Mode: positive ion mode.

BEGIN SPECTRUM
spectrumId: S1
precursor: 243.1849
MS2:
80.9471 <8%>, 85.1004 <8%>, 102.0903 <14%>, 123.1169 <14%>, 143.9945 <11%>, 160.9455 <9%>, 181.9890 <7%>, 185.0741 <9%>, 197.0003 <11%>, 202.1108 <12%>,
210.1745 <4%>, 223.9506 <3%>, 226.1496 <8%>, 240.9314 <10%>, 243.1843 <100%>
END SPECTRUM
Low-mass fragments fit 123.1169 C9H15+, 85.1004 C6H13+. No formula scored well. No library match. RT 129 s.

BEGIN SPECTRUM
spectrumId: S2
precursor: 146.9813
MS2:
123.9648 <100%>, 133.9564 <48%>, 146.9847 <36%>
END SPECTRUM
Reads as inorganic or metal-containing ion. This scan alone may not settle the call. Confidence 0.67. RT 387 s.

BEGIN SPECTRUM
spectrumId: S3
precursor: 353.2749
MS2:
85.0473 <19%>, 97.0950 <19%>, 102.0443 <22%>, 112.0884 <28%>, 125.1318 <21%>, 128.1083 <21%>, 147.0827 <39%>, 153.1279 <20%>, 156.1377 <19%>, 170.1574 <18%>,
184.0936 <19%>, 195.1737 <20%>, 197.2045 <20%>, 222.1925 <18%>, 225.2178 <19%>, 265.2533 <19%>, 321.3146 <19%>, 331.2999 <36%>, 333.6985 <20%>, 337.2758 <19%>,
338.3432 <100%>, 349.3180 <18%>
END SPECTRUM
Low-mass fragments fit 153.1279 C10H17O+, 125.1318 C9H17+. No formula scored well. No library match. RT 434 s.

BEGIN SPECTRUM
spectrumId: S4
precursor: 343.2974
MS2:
183.1683 <4%>, 240.2318 <100%> [C15H30NO+], 241.2368 <23%>, 242.2393 <2%>, 343.2950 <21%> [precursor]
END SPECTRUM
Ion formula probably C19H39N2O3+. This scan alone may not settle the call. Confidence 0.89. RT 282 s.

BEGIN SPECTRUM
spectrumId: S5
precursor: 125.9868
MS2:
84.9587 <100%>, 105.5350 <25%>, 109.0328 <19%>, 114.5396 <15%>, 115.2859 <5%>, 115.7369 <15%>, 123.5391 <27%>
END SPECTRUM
Reads as inorganic or metal-containing ion. Confidence 0.80. RT 172 s.

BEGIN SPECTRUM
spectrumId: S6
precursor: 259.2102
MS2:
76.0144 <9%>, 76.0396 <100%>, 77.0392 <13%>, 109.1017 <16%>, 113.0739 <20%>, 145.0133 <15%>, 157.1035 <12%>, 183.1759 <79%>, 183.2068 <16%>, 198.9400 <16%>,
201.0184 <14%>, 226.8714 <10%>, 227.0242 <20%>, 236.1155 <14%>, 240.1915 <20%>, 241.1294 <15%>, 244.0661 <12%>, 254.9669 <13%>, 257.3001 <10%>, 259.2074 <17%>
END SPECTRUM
No formula scored well. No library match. RT 338 s.

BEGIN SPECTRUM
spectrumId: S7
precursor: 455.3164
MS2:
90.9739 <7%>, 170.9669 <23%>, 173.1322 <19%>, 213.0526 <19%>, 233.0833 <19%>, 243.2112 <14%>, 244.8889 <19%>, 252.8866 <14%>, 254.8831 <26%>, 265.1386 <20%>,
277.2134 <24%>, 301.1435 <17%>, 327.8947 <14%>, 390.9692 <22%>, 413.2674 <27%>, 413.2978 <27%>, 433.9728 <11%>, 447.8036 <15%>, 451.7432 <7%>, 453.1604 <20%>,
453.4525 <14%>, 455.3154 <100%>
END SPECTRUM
Losses from the precursor: C3H6 to 413.2674. Low-mass fragments fit 173.1322 C13H17+. No formula scored well. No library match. RT 554 s.

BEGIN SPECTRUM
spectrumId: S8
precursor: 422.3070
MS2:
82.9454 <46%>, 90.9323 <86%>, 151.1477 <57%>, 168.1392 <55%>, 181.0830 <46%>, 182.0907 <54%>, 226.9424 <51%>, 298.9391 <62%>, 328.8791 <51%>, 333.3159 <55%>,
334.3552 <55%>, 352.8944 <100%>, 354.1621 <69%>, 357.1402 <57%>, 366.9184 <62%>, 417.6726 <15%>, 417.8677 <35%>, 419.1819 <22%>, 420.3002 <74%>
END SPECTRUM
Low-mass fragments fit 168.1392 C10H18NO+, 151.1477 C11H19+. No formula scored well. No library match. RT 597 s.

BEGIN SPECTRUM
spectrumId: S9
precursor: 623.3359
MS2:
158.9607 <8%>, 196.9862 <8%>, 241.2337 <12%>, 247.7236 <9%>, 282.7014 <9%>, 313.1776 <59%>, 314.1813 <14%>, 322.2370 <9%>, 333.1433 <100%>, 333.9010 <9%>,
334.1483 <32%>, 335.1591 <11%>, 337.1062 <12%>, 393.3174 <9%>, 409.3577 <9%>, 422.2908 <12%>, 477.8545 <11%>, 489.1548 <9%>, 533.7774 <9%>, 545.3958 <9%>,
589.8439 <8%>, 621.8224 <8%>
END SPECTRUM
Formula candidates: C33H48N2NaO8+ (score 0.09, explains 60%). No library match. RT 438 s.

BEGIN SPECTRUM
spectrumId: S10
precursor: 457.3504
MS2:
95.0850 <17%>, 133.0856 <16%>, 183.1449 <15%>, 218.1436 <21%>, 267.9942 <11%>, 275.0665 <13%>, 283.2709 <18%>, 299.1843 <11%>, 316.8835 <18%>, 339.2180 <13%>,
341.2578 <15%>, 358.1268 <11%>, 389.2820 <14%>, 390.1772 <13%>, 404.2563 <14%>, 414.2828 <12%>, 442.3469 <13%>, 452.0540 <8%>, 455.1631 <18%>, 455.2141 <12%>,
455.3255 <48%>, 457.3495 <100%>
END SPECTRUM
Losses from the precursor: C5H8 to 389.2820. Low-mass fragments fit 95.0850 C7H11+. No formula scored well. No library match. RT 450 s.

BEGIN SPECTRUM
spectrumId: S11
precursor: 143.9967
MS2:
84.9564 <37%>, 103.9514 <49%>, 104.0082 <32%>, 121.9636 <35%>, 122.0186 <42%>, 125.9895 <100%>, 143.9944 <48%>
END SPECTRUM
Reads as inorganic or metal-containing ion. This scan alone may not settle the call. Confidence 0.62. RT 217 s.

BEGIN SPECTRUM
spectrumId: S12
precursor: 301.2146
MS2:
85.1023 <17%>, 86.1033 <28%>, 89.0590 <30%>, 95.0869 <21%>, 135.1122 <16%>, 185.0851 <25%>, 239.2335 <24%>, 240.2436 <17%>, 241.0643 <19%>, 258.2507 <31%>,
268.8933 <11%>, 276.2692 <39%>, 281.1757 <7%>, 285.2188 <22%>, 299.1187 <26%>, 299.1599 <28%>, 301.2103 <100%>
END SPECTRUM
Low-mass fragments fit 89.0590 C4H9O2+. Often a marker: 89.0590 (polyethylene glycol unit); isomers are possible. No formula scored well. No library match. RT 465 s.

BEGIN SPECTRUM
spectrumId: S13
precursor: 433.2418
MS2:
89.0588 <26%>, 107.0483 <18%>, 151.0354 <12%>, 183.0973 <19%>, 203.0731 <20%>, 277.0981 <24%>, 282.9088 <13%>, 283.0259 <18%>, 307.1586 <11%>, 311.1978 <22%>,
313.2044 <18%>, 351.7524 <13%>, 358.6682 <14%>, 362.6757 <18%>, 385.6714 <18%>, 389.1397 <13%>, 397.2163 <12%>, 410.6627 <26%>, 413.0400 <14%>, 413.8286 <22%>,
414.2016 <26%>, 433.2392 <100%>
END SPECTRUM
Losses from the precursor: 2 H2O to 397.2163. Low-mass fragments fit 89.0588 C4H9O2+. Often a marker: 89.0588 (polyethylene glycol unit); isomers are possible. No formula scored well. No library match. RT 200 s.

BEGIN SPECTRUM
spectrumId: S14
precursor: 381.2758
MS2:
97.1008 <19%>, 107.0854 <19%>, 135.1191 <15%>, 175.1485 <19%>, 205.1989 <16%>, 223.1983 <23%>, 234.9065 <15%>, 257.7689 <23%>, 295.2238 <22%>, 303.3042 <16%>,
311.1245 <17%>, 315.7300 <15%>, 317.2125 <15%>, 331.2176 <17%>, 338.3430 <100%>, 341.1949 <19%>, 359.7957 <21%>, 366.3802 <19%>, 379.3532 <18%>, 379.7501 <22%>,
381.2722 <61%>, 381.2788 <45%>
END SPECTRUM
Low-mass fragments fit 107.0854 C8H11+, 97.1008 C7H13+. No formula scored well. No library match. RT 467 s.

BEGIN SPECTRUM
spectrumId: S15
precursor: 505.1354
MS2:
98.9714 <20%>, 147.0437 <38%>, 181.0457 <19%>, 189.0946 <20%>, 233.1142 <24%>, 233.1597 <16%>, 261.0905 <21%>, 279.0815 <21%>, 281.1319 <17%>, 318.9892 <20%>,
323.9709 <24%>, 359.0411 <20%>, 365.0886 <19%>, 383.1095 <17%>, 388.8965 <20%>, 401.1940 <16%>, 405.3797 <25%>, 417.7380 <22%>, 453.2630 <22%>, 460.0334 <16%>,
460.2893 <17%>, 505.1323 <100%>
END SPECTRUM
Ion formula probably C22H26NaO12+. RT 179 s.

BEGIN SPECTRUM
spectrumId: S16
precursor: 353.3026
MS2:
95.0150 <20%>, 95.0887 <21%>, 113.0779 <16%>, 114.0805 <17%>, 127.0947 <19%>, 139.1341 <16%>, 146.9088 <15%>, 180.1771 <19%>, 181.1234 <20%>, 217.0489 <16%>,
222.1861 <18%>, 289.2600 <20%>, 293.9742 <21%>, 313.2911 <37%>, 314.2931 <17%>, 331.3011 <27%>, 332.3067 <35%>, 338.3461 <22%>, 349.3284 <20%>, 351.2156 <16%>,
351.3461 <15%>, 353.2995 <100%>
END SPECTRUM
No formula scored well. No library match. RT 493 s.

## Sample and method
Organism: Homo sapiens
Mass spectrometer: maXis
Sample: clinical group: healthy; extract: ethanol-water (1:1); method: C18 reverse phase, ESI positive, maXis; material: hand skin swab
Study: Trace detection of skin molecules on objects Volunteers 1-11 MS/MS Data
